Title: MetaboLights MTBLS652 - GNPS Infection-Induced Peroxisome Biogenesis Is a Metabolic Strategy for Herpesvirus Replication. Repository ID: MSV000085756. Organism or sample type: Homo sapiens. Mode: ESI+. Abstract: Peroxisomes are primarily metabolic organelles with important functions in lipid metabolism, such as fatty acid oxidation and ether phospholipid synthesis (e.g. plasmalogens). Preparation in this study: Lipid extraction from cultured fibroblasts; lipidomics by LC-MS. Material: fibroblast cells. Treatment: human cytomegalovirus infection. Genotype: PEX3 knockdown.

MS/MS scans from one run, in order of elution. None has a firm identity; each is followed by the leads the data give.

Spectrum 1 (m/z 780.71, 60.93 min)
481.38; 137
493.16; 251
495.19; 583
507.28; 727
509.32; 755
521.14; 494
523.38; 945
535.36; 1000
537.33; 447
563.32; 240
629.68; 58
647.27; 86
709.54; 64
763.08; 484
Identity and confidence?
Tentative composition C48H94NO6+. A better scan would help confirm this.

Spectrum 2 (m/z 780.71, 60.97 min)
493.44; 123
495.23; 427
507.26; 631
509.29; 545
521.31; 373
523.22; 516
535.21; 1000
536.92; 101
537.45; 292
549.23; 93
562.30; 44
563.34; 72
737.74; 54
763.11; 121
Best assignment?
Tentative composition C48H94NO6+. A better scan would help confirm this.

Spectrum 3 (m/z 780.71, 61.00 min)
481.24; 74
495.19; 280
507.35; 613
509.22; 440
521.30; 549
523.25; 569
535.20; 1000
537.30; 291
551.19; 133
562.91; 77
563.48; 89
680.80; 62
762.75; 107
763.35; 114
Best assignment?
Tentative composition C48H94NO6+. A better scan would help confirm this.

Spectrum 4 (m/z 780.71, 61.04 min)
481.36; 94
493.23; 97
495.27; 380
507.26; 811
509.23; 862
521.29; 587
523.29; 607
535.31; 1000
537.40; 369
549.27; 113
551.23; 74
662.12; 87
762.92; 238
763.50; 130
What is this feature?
Tentative composition C48H94NO6+. A better scan would help confirm this.

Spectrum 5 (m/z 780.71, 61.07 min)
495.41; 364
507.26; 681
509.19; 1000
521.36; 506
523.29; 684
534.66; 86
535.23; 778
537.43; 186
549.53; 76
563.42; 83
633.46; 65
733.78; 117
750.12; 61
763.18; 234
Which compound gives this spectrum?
Tentative composition C48H94NO6+. A better scan would help confirm this.

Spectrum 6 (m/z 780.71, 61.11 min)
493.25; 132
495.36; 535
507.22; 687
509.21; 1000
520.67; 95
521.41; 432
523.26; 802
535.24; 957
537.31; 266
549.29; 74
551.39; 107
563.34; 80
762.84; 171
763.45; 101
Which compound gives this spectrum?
Tentative composition C48H94NO6+. A better scan would help confirm this.

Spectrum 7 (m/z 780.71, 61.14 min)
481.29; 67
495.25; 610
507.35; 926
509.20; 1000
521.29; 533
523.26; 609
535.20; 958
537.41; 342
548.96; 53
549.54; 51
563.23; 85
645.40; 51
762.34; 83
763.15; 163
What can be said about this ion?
Tentative composition C48H94NO6+. A better scan would help confirm this.

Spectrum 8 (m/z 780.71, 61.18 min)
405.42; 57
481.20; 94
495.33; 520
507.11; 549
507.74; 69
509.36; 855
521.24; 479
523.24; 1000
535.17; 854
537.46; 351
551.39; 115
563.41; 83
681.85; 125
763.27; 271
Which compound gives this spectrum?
Tentative composition C48H94NO6+. A better scan would help confirm this.

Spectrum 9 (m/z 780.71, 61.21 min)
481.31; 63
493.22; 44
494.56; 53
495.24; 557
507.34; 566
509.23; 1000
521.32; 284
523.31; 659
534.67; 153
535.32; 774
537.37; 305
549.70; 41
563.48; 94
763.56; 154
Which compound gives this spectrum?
Tentative composition C48H94NO6+. A better scan would help confirm this.

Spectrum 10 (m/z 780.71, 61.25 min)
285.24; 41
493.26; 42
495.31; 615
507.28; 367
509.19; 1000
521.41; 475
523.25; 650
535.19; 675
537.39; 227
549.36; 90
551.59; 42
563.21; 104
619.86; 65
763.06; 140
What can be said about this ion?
Tentative composition C48H94NO6+. A better scan would help confirm this.

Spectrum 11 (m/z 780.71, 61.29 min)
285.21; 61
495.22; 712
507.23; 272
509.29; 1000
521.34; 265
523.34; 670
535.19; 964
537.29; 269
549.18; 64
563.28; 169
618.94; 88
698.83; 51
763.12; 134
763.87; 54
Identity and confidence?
Tentative composition C48H94NO6+. A better scan would help confirm this.

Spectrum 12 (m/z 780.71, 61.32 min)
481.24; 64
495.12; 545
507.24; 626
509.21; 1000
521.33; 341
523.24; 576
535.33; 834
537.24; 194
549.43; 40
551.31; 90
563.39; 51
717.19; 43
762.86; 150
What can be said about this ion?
Tentative composition C48H94NO6+. A better scan would help confirm this.

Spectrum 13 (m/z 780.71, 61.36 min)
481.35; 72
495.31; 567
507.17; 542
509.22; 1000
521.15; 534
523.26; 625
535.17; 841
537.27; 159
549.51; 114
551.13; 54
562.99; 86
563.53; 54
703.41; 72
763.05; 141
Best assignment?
Tentative composition C48H94NO6+. A better scan would help confirm this.

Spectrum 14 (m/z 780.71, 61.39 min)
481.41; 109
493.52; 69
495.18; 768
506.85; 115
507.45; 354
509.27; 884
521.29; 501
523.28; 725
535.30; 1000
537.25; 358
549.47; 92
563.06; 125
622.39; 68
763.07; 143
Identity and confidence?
Tentative composition C48H94NO6+.

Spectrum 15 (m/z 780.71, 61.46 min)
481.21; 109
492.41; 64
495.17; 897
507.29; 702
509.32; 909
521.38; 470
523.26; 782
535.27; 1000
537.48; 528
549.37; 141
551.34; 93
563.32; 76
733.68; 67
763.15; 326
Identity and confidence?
Tentative composition C48H94NO6+.

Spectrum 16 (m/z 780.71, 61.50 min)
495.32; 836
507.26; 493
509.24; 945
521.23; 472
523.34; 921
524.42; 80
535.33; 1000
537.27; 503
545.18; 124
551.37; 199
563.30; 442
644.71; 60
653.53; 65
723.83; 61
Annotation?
Tentative composition C48H94NO6+. A better scan would help confirm this.

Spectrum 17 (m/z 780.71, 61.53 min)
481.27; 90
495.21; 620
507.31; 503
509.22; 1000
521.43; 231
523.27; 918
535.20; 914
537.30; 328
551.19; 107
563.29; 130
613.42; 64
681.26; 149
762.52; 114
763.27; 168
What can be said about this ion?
Tentative composition C48H94NO6+. A better scan would help confirm this.

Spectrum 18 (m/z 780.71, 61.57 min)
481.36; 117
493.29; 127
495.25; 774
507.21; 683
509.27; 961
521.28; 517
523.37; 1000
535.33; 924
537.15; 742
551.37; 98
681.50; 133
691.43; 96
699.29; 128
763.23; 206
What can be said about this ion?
Tentative composition C48H94NO6+. A better scan would help confirm this.

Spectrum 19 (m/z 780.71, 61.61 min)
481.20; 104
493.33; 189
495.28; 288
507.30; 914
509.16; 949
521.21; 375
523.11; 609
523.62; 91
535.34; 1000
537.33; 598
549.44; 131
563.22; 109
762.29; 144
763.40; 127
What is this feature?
Tentative composition C48H94NO6+. A better scan would help confirm this.

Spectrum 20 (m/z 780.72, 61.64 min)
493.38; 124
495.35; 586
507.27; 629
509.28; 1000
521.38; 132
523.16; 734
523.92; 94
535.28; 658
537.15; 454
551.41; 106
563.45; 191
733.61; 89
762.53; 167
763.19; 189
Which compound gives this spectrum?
Tentative composition C48H94NO6+. A better scan would help confirm this.

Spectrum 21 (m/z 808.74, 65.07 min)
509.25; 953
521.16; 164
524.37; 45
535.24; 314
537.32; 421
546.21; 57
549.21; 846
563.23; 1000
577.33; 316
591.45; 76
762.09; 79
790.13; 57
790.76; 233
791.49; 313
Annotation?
Tentative composition C50H98NO6+. A better scan would help confirm this.

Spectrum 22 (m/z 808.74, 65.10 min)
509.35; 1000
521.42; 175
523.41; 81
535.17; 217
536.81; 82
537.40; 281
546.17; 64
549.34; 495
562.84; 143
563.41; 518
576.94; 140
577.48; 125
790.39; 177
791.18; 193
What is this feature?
Tentative composition C50H98NO6+. A better scan would help confirm this.

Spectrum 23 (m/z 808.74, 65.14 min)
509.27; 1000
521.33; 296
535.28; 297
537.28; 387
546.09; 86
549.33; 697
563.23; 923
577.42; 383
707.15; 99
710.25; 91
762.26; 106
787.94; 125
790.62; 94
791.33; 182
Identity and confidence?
Tentative composition C50H98NO6+. A better scan would help confirm this.

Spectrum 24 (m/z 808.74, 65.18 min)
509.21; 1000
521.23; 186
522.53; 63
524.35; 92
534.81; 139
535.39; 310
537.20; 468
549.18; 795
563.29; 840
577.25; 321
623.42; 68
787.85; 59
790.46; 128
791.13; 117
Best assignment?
Tentative composition C50H98NO6+. A better scan would help confirm this.

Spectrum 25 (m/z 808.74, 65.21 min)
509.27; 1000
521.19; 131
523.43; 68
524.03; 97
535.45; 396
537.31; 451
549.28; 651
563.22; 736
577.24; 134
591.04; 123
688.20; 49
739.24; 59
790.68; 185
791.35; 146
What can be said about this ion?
Tentative composition C50H98NO6+. A better scan would help confirm this.

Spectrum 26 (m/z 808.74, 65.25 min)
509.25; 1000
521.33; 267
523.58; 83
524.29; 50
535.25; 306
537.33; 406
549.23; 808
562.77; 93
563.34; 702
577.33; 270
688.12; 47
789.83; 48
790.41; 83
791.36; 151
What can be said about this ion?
Tentative composition C50H98NO6+. A better scan would help confirm this.

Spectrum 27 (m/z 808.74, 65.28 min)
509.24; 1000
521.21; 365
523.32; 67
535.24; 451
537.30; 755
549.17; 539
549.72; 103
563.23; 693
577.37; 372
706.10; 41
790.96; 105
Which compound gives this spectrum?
Tentative composition C50H98NO6+. A better scan would help confirm this.

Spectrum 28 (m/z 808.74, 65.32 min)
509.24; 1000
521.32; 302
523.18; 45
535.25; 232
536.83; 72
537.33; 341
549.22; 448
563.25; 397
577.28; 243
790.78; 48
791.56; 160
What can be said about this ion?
Tentative composition C50H98NO6+. A better scan would help confirm this.

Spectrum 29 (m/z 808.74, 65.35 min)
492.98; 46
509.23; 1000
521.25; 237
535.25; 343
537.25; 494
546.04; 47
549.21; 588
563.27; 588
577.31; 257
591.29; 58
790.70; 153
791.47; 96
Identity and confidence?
Tentative composition C50H98NO6+. A better scan would help confirm this.
